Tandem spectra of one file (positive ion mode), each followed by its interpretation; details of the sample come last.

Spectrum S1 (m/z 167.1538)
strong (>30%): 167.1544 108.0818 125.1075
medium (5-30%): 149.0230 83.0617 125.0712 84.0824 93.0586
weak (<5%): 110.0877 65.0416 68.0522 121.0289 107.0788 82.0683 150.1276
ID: Tentative composition C10H19N2+. Another ion of the same compound would help confirm this. (p = 0.79). RT = 741 s.
Peak assignments: m/z 108.0818 C7H10N+ loss of C3H9N; m/z 125.1075 C7H13N2+ loss of C3H6; m/z 167.1544 C10H19N2+ precursor

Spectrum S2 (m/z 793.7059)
strong (>30%): 793.6995
medium (5-30%): 495.4309 494.4247 493.4138 604.5293 496.4358 603.5245 576.4970
weak (<5%): 776.6778 575.4936 492.4137 548.4644 521.4497 522.4464 520.4380 547.4556 574.4868 546.4543 519.4302 577.5133 550.4856 578.5114 549.4732 602.5205 491.4094 758.6583 524.4526 497.4466 606.5421 518.4273 498.4381 602.5489 791.1505
ID: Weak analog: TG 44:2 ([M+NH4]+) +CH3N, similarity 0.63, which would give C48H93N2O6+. RT = 575 s

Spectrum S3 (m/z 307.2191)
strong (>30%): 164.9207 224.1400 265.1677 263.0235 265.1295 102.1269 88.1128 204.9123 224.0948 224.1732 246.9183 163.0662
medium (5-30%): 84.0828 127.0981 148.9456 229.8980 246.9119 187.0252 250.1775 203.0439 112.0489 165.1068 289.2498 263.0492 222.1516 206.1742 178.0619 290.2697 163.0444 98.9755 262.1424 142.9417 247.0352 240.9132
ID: Low-mass fragments fit 102.1269 C6H16N+, 88.1128 C5H14N+. RT = 1072 s

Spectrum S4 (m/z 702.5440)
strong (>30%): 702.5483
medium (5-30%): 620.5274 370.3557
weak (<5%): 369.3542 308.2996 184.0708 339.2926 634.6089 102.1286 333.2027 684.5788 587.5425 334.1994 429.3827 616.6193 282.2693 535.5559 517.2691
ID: Tentative composition C41H77KNO5+. Another ion of the same compound would help confirm this. (p = 0.68). RT = 500 s.
Peak assignments: m/z 102.1286 C6H16N+; m/z 369.3542 C27H45+; m/z 587.5425 C39H71O3+; m/z 620.5274 C38H70NO5+ loss of C3H7K; m/z 702.5483 C41H77KNO5+ precursor

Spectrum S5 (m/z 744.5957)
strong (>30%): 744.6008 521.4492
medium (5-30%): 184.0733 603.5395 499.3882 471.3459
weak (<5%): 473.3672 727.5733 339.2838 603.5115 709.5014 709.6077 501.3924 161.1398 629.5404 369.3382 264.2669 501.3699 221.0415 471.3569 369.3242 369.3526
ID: Neutral losses: NH3 to 727.5733. Low-mass fragments fit 161.1398 C6H17N4O+. RT = 532 s

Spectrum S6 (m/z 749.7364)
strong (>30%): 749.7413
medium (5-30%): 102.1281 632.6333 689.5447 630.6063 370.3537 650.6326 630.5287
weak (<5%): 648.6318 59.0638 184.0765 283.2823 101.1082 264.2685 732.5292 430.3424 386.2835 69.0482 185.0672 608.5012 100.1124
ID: Low-mass fragments fit 102.1281 C6H16N+, 101.1082 C5H13N2+. RT = 509 s

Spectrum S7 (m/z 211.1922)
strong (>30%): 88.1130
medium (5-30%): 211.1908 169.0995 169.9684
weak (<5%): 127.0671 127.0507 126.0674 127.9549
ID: Low-mass fragments fit 88.1130 C5H14N+. Ranked ion formulas (unconfirmed): C11H23N4+ 0.09. RT = 795 s

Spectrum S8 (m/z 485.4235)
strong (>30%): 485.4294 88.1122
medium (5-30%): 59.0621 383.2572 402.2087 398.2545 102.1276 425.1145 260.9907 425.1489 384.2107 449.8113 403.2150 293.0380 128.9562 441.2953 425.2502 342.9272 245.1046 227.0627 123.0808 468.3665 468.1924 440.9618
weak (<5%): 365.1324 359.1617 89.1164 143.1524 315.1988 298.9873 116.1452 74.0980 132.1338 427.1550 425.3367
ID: Low-mass fragments fit 102.1276 C6H16N+, 88.1122 C5H14N+. RT = 1028 s

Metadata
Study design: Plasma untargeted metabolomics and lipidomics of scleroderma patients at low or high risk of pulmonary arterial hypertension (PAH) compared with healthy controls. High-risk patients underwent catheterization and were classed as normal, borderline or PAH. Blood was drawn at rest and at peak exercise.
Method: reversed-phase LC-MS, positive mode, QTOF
Run type: pooled QC
Dataset: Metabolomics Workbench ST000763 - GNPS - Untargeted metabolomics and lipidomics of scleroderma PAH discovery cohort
